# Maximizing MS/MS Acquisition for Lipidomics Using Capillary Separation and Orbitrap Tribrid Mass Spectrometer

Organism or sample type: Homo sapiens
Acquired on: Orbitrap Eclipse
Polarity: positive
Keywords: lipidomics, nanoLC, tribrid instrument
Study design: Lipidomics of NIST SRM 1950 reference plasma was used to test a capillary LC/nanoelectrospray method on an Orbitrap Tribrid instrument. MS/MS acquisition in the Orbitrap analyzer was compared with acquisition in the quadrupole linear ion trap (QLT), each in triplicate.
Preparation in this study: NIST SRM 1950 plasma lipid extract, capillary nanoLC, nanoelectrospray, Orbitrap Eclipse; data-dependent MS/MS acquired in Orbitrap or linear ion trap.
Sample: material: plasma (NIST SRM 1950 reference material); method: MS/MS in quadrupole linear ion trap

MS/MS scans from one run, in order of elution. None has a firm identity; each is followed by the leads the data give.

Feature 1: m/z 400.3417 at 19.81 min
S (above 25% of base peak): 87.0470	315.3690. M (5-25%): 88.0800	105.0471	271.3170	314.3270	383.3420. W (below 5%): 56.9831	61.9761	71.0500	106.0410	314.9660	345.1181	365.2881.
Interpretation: Ion formula probably C23H46NO4+. Some main peaks are unassigned, so the spectrum may be mixed.

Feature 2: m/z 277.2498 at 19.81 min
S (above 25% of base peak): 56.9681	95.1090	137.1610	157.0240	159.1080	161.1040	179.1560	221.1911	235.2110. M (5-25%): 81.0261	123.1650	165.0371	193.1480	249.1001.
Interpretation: Ion formula probably C17H34NaO+. This ion alone may not settle the call. Some main peaks are unassigned, so the spectrum may be mixed.

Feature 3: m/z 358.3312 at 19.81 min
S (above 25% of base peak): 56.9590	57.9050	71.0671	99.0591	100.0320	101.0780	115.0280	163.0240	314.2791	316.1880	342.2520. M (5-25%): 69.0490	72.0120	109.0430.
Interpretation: Ion formula probably C21H44NO3+. This scan alone may not settle the call. Some main peaks are unassigned, so the spectrum may be mixed.

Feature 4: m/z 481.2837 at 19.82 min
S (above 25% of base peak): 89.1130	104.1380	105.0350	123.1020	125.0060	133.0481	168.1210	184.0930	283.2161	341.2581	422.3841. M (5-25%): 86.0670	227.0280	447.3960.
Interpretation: Ion formula probably C28H43NaO3P+. This ion alone may not settle the call. Some main peaks are unassigned, so the spectrum may be mixed.

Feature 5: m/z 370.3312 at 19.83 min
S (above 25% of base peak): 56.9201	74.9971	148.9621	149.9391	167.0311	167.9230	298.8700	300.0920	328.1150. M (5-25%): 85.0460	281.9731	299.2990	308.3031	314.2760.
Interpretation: Ion formula probably C22H44NO3+. Some main peaks are unassigned, so the spectrum may be mixed.

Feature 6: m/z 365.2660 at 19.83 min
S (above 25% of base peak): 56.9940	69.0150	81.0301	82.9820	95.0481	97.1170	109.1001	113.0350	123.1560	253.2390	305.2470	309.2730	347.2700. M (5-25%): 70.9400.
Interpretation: Unassigned.

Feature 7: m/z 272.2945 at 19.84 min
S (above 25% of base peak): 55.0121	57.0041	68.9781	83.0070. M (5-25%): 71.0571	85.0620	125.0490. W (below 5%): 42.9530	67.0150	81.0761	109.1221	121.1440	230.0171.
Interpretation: The ion is C17H38NO+. This scan alone may not settle the call. Some main peaks are unassigned, so the spectrum may be mixed.

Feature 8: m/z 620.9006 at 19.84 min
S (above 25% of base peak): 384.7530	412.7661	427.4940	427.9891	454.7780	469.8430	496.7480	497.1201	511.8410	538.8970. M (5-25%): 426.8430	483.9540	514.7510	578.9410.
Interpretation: Likely inorganic or metal-containing ion. Confidence 0.65.

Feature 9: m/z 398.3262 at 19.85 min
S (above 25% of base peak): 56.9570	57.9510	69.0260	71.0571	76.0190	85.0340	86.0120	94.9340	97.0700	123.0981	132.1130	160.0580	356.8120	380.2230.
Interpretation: No confident match or formula.

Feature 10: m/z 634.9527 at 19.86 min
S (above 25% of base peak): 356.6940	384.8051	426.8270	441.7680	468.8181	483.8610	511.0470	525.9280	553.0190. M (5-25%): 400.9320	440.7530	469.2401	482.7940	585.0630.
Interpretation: Likely inorganic or metal-containing ion. Confidence 0.65.

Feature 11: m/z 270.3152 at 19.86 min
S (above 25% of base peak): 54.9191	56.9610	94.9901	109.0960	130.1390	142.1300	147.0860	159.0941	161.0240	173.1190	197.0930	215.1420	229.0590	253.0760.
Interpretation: Ion formula probably C18H40N+. Some main peaks are unassigned, so the spectrum may be mixed.

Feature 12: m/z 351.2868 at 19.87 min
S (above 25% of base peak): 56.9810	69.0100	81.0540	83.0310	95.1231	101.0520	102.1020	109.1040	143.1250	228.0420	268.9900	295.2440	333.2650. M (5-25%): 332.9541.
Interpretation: No annotation.

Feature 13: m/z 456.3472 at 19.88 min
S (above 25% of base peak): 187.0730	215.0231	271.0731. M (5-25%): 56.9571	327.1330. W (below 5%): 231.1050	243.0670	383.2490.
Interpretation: Ion formula probably C29H46NO3+. This scan alone may not settle the call. Some main peaks are unassigned, so the spectrum may be mixed.

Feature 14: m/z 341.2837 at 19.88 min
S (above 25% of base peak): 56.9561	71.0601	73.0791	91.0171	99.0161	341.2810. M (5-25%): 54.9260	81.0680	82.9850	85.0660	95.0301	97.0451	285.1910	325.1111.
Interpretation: No confident match or formula.

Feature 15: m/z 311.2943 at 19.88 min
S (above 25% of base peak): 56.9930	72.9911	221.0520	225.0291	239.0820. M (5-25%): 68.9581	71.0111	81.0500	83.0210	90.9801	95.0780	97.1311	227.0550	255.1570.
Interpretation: Ion formula probably C20H39O2+.

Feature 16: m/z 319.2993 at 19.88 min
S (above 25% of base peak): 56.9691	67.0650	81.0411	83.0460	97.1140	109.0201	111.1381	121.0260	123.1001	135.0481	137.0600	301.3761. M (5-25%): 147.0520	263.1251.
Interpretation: No annotation.

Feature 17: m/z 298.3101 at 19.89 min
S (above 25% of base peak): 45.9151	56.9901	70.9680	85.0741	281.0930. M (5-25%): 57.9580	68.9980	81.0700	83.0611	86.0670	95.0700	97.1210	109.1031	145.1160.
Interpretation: Ion formula probably C19H40NO+. Some main peaks are unassigned, so the spectrum may be mixed.

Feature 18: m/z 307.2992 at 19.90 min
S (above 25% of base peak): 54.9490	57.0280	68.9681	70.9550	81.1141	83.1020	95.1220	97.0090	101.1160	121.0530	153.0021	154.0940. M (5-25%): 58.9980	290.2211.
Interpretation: Unknown.

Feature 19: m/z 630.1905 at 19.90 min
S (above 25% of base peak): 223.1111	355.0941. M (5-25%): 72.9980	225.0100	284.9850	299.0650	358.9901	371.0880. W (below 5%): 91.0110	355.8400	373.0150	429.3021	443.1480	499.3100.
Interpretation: Ranked ion formulas (unconfirmed): C27H33N3NaO13+ 0.25.

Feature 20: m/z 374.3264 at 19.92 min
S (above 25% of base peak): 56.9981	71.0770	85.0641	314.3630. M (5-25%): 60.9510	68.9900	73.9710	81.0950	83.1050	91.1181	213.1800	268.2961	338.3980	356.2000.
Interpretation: Ion formula probably C21H44NO4+. Some main peaks are unassigned, so the spectrum may be mixed.

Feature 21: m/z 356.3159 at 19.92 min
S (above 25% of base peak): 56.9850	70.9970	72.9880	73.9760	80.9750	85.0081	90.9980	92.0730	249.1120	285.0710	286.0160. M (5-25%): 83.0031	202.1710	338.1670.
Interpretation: Ion formula probably C21H42NO3+. Some main peaks are unassigned, so the spectrum may be mixed.

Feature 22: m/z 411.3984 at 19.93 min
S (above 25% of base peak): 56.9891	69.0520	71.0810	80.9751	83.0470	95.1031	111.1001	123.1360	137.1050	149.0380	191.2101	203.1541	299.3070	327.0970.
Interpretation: No annotation.

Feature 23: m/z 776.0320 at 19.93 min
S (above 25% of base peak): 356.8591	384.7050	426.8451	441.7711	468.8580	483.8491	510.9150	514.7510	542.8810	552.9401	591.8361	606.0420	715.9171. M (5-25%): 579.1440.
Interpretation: Likely siloxane background ion. This scan alone may not settle the call. Confidence 0.93.

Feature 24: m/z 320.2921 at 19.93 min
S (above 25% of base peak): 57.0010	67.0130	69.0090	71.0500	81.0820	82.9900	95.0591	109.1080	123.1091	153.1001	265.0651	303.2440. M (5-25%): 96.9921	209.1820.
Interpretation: The ion is C19H39NNaO+. This ion alone may not settle the call. Some main peaks are unassigned, so the spectrum may be mixed.

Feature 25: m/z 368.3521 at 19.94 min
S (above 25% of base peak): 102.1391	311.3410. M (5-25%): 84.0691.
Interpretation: Ion formula probably C23H46NO2+. This scan alone may not settle the call. Some main peaks are unassigned, so the spectrum may be mixed.

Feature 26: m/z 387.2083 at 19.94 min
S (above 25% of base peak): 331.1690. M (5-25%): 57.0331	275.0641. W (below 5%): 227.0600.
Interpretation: Ranked ion formulas (unconfirmed): C22H28FN2O3+ 0.18.

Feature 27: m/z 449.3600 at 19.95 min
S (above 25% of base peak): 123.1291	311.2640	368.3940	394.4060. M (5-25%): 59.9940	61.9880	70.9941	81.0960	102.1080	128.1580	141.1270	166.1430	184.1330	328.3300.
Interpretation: Ion formula probably C26H50NaO4+. This ion alone may not settle the call. Some main peaks are unassigned, so the spectrum may be mixed.

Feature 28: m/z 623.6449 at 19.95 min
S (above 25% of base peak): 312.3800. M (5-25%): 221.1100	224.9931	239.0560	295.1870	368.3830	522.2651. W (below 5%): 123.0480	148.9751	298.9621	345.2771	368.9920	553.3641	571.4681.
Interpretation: Ion formula probably C40H83N2O2+. This scan alone may not settle the call. Some main peaks are unassigned, so the spectrum may be mixed.

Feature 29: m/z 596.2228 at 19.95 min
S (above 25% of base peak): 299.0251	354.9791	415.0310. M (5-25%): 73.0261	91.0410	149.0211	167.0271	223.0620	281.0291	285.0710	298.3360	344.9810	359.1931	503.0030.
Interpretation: Likely siloxane background ion. This scan alone may not settle the call. Confidence 0.93.
